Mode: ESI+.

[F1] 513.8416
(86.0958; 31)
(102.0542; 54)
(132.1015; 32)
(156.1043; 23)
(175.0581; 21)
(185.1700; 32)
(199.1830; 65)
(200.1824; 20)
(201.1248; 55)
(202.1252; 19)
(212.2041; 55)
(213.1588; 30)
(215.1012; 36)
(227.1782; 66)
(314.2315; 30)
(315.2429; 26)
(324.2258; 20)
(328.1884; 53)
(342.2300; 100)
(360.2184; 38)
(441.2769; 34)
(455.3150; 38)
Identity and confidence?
Fragments with one fitting formula: 102.0542 C4H8NO2+, 86.0958 C5H12N+. Often a marker: 86.0958 (leucine or isoleucine immonium); isomers are possible. No confident formula. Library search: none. Retention 7.4 min.

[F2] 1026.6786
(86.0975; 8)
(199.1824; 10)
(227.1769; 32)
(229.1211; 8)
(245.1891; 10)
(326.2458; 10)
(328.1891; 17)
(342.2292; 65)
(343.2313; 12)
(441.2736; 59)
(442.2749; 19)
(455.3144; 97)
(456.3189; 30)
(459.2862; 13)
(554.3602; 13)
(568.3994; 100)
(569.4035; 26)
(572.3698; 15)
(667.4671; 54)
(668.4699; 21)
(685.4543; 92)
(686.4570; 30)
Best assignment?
[M+H]+ of C51H91N7O14; a weak lead is CC(C)CCCCCCCC(O)CC(=O)NC(CCC(=O)O)C(=O)NC(CC(C)C)C(=O)NC(CC(C)C)C(=O)NC(C(=O)NC(CC(=O)O)C(=O)NC(CC(C)C)C(=O)NC(CC(C)C)C(=O)O)C(C)C or something close to it. Class: Carboxylic acids and derivatives. Estimated probability 0.51. Retention 7.4 min.
Peak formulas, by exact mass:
86.0975 C5H12N+
199.1824 C11H23N2O+
Structure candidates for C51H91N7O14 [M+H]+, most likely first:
CC(C)CCCCCCCC(O)CC(=O)NC(CCC(=O)O)C(=O)NC(CC(C)C)C(=O)NC(CC(C)C)C(=O)NC(C(=O)NC(CC(=O)O)C(=O)NC(CC(C)C)C(=O)NC(CC(C)C)C(=O)O)C(C)C 31%
other 69%

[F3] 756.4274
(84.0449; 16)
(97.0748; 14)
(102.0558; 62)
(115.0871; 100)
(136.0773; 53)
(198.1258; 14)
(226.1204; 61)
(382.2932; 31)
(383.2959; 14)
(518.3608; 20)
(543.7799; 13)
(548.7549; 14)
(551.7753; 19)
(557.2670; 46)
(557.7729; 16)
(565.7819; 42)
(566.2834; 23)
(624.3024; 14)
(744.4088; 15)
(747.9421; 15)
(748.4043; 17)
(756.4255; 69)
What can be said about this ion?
Fragments with one fitting formula: 115.0871 C5H11N2O+, 102.0558 C4H8NO2+. Tentative formulas, best first: C33H58N9O11+ 0.11. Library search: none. Retention 6.7 min.

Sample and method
Source given for the study: environmental samples
MS platform: maXis
Study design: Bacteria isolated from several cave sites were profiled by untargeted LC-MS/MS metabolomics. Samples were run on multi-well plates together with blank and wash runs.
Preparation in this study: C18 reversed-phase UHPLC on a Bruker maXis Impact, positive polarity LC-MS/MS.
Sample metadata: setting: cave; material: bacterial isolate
Study: Cave Bacteria Metabolic Profiling
Tags: Cave Bacteria
